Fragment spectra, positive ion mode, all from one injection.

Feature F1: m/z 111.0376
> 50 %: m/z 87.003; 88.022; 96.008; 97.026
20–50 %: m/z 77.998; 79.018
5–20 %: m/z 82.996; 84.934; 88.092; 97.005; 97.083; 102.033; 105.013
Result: No annotation. Observed at 3.9 min.

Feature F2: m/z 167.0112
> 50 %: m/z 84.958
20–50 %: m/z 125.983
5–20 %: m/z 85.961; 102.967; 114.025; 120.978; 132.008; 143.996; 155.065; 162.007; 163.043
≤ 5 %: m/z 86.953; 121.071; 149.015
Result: Reads as inorganic or metal-containing ion. (p = 0.80). Observed at 4.1 min.

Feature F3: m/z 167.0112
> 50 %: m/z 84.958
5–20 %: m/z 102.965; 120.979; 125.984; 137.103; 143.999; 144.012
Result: Reads as calcium adduct ion (CaC3H8N2O2Na+). (p = 0.86). Observed at 4.1 min.

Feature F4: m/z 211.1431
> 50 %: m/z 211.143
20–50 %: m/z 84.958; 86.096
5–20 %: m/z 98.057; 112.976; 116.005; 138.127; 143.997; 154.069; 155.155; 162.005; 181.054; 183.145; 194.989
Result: Tentative composition C11H19N2O2+. Observed at 4.3 min.

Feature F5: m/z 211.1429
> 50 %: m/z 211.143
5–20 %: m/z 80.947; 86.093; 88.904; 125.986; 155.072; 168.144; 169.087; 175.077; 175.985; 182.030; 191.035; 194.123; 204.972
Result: Composition C11H19N2O2+; not identified further. This scan alone may not settle the call. Some main peaks are unassigned, so the spectrum may be mixed. Observed at 4.8 min.

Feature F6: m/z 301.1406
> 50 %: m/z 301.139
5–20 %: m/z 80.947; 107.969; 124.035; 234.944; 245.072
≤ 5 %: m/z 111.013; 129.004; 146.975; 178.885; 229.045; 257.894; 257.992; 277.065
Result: Tentative composition C16H22NaO4+. This scan alone may not settle the call. Observed at 5.0 min.

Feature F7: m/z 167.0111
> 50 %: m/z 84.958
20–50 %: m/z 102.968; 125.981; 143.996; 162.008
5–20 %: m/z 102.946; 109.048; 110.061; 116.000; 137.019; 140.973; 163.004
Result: Reads as inorganic or metal-containing ion. (p = 0.80). Observed at 5.2 min.

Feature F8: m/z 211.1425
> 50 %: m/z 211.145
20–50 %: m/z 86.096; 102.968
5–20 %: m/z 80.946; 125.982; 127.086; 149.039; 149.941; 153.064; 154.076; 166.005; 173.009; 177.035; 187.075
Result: Composition C11H19N2O2+; not identified further. This scan alone may not settle the call. Observed at 5.4 min.

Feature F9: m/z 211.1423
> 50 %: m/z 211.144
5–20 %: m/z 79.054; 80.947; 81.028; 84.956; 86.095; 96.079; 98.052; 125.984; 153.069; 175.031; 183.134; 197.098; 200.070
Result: Composition C11H19N2O2+; not identified further. This scan alone may not settle the call. Observed at 5.4 min.

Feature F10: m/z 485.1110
> 50 %: m/z 485.111 [C23H21F3N2NaO3S+ (precursor)]
≤ 5 %: m/z 207.032 [C11H5FN2Na+]; 222.004; 223.060; 225.048; 229.026; 251.054; 252.039; 254.026; 270.960; 301.059; 352.985; 378.989; 415.003
Result: Tentative composition C23H21F3N2NaO3S+. This ion alone may not settle the call. (p = 0.80). Observed at 5.9 min.

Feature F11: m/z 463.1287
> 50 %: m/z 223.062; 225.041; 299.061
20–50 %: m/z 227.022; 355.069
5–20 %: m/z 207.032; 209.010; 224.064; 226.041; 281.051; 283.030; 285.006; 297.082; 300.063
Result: Unknown. Observed at 5.9 min.

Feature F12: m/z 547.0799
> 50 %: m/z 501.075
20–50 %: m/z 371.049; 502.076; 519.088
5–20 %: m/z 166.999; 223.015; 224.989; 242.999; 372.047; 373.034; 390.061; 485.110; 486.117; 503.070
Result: Mass differences fit CH2O2 to 501.075, C6H8O6 to 371.049. Observed at 5.9 min.

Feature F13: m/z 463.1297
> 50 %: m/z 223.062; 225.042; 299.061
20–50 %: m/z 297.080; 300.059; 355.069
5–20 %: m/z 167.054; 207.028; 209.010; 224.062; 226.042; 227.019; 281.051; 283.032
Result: Unassigned. Observed at 5.9 min.

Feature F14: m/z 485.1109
> 50 %: m/z 485.111 [C23H21F3N2NaO3S+ (precursor)]
≤ 5 %: m/z 133.010; 152.018 [C4H7FNO2S+]; 215.997; 225.056; 251.043; 261.041; 266.141; 268.006; 283.031; 300.046; 326.660; 343.991; 357.074
Result: Tentative composition C23H21F3N2NaO3S+. This ion alone may not settle the call. (p = 0.72). Observed at 5.9 min.

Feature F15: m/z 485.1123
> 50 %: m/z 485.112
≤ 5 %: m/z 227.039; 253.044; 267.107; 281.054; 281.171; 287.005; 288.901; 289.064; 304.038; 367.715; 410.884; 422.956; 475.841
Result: Tentative composition C23H21F3N2NaO3S+. This ion alone may not settle the call. Observed at 5.9 min.

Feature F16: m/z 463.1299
> 50 %: m/z 223.063; 225.045; 299.059
20–50 %: m/z 226.041; 227.020; 355.069
5–20 %: m/z 167.052; 207.032; 209.013; 224.066; 266.996; 281.051; 301.061; 356.069
Result: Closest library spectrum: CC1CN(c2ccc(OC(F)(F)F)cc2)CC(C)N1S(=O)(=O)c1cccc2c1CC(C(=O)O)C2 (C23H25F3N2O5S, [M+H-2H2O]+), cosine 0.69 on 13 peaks; too weak to name it. Observed at 5.9 min.

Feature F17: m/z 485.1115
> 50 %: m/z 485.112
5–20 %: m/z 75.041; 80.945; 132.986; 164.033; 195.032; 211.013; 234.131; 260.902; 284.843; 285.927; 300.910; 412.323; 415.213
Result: Tentative composition C23H21F3N2NaO3S+. This ion alone may not settle the call. Observed at 6.0 min.

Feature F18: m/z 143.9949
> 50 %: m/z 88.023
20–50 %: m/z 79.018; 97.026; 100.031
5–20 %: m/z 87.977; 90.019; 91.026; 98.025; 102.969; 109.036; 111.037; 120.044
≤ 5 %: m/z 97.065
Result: No confident match or formula. Observed at 6.0 min.

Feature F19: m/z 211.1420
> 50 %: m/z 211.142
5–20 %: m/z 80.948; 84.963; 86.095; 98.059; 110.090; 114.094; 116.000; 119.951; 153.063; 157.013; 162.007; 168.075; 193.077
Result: Tentative composition C9H20N2NaO2+. This scan alone may not settle the call. Observed at 6.5 min.

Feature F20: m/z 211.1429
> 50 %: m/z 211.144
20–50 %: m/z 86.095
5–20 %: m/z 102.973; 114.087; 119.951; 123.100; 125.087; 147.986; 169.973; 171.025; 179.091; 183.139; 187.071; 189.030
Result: Composition C11H19N2O2+; not identified further. This scan alone may not settle the call. Observed at 6.5 min.

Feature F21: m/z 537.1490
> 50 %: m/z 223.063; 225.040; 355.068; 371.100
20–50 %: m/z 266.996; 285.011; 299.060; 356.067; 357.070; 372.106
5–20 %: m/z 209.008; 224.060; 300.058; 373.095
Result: Reads as siloxane background ion. (p = 0.95). Observed at 6.7 min.

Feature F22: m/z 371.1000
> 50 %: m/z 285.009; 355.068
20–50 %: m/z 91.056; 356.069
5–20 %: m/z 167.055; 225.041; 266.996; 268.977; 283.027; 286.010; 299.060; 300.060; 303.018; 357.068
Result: Reads as siloxane background ion. (p = 0.95). Observed at 6.7 min.

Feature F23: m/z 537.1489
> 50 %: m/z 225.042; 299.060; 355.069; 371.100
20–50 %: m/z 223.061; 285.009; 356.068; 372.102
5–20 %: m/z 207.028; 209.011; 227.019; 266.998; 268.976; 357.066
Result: Reads as siloxane background ion. (p = 0.95). Observed at 6.7 min.

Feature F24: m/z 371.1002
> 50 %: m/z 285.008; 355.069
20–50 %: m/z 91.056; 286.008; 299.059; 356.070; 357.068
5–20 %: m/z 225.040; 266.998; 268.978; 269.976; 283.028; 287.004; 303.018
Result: Reads as siloxane background ion. (p = 0.95). Observed at 6.7 min.

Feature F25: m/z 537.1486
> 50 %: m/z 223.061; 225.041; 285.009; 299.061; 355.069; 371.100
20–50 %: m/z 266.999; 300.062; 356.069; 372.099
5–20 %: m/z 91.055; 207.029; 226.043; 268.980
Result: Reads as siloxane background ion. (p = 0.95). Observed at 6.7 min.

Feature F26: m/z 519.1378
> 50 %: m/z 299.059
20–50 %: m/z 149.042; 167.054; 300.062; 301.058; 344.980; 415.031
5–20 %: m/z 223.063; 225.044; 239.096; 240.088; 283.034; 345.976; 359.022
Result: Reads as siloxane background ion. This scan alone may not settle the call. (p = 0.93). Observed at 6.7 min.

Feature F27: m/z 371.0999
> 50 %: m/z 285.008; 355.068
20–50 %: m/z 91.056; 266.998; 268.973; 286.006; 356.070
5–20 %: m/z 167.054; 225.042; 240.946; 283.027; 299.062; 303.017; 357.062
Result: Reads as siloxane background ion. (p = 0.95). Observed at 7.4 min.

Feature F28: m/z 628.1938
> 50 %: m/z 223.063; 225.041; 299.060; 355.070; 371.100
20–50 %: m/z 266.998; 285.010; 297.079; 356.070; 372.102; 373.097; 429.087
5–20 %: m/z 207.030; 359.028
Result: Reads as siloxane background ion. (p = 0.95). Observed at 7.4 min.

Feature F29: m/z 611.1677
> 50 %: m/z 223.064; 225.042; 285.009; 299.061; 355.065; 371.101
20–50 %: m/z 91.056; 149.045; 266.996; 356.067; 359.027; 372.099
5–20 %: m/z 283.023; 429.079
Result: Reads as siloxane background ion. (p = 0.95). Observed at 7.4 min.

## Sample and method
Instrument: maXis
Method: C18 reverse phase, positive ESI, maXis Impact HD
Run type: blank
Title: HMP cultures full set
